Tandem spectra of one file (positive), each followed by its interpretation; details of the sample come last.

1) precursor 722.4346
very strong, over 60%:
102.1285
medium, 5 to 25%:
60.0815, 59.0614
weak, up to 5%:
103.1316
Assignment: By mass alone: 102.1285 C6H16N+, 60.0815 C3H10N+, 59.0614 C2H7N2+. Observed at 274 s.

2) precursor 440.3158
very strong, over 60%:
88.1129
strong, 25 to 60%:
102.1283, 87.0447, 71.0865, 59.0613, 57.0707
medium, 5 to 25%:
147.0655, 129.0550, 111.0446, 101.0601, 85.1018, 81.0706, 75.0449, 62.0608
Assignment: Best ion formula, uncertain: C21H47NO6P+. A better scan would help confirm this. (p = 0.64). Observed at 274 s.
Peak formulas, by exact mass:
129.0550 C6H9O3+
111.0446 C6H7O2+
101.0601 C5H9O2+
87.0447 C4H7O2+
85.1018 C6H13+
81.0706 C6H9+
75.0449 C3H7O2+
71.0865 C5H11+
57.0707 C4H9+

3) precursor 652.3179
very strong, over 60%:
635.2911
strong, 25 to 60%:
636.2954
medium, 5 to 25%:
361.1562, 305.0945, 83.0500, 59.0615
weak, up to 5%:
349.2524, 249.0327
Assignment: Neutral losses: NH3 to 635.2911. By mass alone: 59.0615 C2H7N2+. Observed at 280 s.

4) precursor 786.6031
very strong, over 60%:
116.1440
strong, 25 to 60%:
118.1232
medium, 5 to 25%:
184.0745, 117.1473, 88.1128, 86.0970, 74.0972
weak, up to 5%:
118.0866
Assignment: Composition C44H85NO8P+; not identified further. Class: Glycerophospholipids. A better scan would help confirm this. (p = 0.93). Observed at 294 s.
Peak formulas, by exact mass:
118.1232 C6H16NO+
118.0866 C5H12NO2+
116.1440 C7H18N+
88.1128 C5H14N+
86.0970 C5H12N+
74.0972 C4H12N+

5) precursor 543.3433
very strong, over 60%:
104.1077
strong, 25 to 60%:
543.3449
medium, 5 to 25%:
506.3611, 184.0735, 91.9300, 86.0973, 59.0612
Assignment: By mass alone: 104.1077 C5H14NO+, 86.0973 C5H12N+, 59.0612 C2H7N2+. Observed at 298 s.

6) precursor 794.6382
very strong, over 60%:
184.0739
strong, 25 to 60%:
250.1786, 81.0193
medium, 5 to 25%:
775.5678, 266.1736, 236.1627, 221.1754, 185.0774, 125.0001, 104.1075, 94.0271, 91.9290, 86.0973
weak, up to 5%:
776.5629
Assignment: By mass alone: 104.1075 C5H14NO+, 86.0973 C5H12N+. Observed at 319 s.

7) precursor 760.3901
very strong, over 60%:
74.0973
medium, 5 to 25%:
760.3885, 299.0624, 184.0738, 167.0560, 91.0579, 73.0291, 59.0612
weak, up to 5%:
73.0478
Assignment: By mass alone: 74.0973 C4H12N+, 73.0291 C3H5O2+, 59.0612 C2H7N2+. Observed at 329 s.

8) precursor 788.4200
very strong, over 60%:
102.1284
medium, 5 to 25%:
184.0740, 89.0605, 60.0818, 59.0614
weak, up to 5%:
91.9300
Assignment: By mass alone: 102.1284 C6H16N+, 89.0605 C4H9O2+, 60.0818 C3H10N+, 59.0614 C2H7N2+. Observed at 336 s.

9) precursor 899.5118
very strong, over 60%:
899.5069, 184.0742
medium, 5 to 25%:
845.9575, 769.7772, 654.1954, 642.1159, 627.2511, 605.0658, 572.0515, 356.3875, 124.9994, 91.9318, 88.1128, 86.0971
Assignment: By mass alone: 88.1128 C5H14N+, 86.0971 C5H12N+. Observed at 340 s.

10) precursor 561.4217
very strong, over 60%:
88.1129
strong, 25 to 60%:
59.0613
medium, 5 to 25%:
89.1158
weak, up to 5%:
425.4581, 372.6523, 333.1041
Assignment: By mass alone: 88.1129 C5H14N+, 59.0613 C2H7N2+. Observed at 346 s.

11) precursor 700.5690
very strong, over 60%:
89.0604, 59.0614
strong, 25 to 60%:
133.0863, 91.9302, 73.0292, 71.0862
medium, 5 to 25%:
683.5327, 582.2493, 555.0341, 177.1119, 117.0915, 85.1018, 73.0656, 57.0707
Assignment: By mass alone: 89.0604 C4H9O2+, 85.1018 C6H13+, 73.0292 C3H5O2+, 71.0862 C5H11+, 59.0614 C2H7N2+, 57.0707 C4H9+. Observed at 347 s.

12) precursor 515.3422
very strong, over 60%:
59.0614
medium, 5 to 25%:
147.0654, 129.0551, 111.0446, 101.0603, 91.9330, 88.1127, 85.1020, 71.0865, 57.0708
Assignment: By mass alone: 88.1127 C5H14N+, 85.1020 C6H13+, 71.0865 C5H11+, 59.0614 C2H7N2+, 57.0708 C4H9+. Observed at 353 s.

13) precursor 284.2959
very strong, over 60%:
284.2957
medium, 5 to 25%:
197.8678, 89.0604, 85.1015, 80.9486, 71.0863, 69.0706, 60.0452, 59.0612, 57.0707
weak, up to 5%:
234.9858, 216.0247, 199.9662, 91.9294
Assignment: Composition C18H38NO+; not identified further. Possibly formed in the source. Observed at 366 s.

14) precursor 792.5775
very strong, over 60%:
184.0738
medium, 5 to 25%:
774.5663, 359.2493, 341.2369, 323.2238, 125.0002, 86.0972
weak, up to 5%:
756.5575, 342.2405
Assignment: C42H83NO10P+; most likely C42H82NO10P as [M+H]+. No structure assigned. Class: Glycerophospholipids. (p = 0.74). Observed at 397 s.
Peak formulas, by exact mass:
774.5663 C42H81NO9P+ (H2O lost)
756.5575 C42H79NO8P+ (2 H2O lost)
323.2238 C19H31O4+
125.0002 C2H6O4P+
86.0972 C5H12N+

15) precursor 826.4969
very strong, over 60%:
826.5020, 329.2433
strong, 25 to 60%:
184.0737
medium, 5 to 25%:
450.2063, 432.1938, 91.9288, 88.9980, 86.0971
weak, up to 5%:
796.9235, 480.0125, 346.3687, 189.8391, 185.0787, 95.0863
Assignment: By mass alone: 95.0863 C7H11+, 86.0971 C5H12N+. Observed at 400 s.

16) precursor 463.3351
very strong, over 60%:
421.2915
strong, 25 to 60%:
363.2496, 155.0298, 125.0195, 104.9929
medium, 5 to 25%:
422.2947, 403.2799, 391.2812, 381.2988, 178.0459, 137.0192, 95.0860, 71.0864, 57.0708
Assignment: Neutral losses: C3H6 to 421.2915. By mass alone: 95.0860 C7H11+, 71.0864 C5H11+, 57.0708 C4H9+. Observed at 401 s.

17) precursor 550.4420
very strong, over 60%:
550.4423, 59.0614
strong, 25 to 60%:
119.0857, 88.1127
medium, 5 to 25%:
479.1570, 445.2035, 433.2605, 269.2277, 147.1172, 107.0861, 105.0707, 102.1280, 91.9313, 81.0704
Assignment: By mass alone: 107.0861 C8H11+, 105.0707 C8H9+, 102.1280 C6H16N+, 88.1127 C5H14N+, 81.0704 C6H9+, 59.0614 C2H7N2+. Observed at 416 s.

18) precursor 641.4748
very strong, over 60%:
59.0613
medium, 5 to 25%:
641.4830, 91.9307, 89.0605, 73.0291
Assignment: By mass alone: 89.0605 C4H9O2+, 73.0291 C3H5O2+, 59.0613 C2H7N2+. Observed at 470 s.

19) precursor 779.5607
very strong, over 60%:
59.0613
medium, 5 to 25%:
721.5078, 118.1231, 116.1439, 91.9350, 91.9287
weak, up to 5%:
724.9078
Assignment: By mass alone: 118.1231 C6H16NO+, 116.1439 C7H18N+, 59.0613 C2H7N2+. Observed at 495 s.

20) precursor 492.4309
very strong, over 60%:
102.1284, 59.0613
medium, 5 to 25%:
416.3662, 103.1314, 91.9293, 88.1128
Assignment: By mass alone: 102.1284 C6H16N+, 88.1128 C5H14N+, 59.0613 C2H7N2+. Observed at 533 s.

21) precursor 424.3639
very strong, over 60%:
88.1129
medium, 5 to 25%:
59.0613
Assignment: By mass alone: 88.1129 C5H14N+, 59.0613 C2H7N2+. Observed at 552 s.

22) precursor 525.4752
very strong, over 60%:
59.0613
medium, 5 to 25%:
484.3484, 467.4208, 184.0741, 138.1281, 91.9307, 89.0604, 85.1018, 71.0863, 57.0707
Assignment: By mass alone: 89.0604 C4H9O2+, 85.1018 C6H13+, 71.0863 C5H11+, 59.0613 C2H7N2+, 57.0707 C4H9+. Tentative formulas, best first: C30H61N4O3+ (score 0.16, explains 82%). Observed at 585 s.

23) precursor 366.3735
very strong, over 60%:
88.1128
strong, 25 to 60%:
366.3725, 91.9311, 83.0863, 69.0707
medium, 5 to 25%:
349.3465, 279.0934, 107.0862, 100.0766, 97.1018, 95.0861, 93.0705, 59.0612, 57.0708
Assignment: C24H48NO+; most likely C24H47NO as [M+H]+. No structure assigned. (p = 0.84). Observed at 619 s.
Peak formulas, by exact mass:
366.3725 precursor
349.3465 C24H45O+ (NH3 lost)
107.0862 C8H11+
100.0766 C5H10NO+
97.1018 C7H13+
95.0861 C7H11+
93.0705 C7H9+
88.1128 C5H14N+
83.0863 C6H11+
69.0707 C5H9+
57.0708 C4H9+

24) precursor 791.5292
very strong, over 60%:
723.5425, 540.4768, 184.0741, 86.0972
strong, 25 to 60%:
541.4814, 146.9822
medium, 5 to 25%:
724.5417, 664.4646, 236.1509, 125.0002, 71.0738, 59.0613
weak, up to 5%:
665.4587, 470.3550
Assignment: By mass alone: 86.0972 C5H12N+, 59.0613 C2H7N2+. Observed at 624 s.

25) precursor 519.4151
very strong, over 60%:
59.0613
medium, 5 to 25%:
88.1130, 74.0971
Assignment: By mass alone: 88.1130 C5H14N+, 74.0971 C4H12N+, 59.0613 C2H7N2+. Tentative formulas, best first: C31H55N2O4+ (score 0.42, explains 78%). Observed at 631 s.

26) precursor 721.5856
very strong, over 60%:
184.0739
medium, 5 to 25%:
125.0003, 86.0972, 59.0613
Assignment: Tentatively the lipid SM 34:0;O3 (C39H81N2O7P, [M+H]+). A better scan would help confirm this. (p = 0.68). Observed at 679 s.
Peak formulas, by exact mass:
125.0003 C2H6O4P+
86.0972 C5H12N+
59.0613 C2H7N2+

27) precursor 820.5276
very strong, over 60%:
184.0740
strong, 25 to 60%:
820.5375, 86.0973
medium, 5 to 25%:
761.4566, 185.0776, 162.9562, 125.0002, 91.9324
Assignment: Neutral losses: C3H9N to 761.4566. By mass alone: 86.0973 C5H12N+. Observed at 692 s.

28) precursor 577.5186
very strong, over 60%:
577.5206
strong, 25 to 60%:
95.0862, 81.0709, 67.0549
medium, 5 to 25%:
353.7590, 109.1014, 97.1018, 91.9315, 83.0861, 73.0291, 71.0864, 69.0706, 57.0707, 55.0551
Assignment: Best ion formula, uncertain: C37H69O4+. (p = 0.70). Observed at 722 s.
Peak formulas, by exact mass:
577.5206 precursor
109.1014 C8H13+
97.1018 C7H13+
95.0862 C7H11+
83.0861 C6H11+
81.0709 C6H9+
73.0291 C3H5O2+
71.0864 C5H11+
69.0706 C5H9+
67.0549 C5H7+
57.0707 C4H9+
55.0551 C4H7+

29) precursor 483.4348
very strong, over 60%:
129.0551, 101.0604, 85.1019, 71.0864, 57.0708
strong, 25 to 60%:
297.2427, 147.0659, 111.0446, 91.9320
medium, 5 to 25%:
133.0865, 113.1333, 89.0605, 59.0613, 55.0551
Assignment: By mass alone: 113.1333 C8H17+, 89.0605 C4H9O2+, 85.1019 C6H13+, 71.0864 C5H11+, 59.0613 C2H7N2+, 57.0708 C4H9+, 55.0551 C4H7+. Observed at 724 s.

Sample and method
Species: Homo sapiens
Acquired on: Q-Exactive
Preparation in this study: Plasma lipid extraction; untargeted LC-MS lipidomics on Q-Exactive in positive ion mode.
Method: positive mode LC-MS, Q-Exactive
Material: plasma
Clinical group: normal control
Title: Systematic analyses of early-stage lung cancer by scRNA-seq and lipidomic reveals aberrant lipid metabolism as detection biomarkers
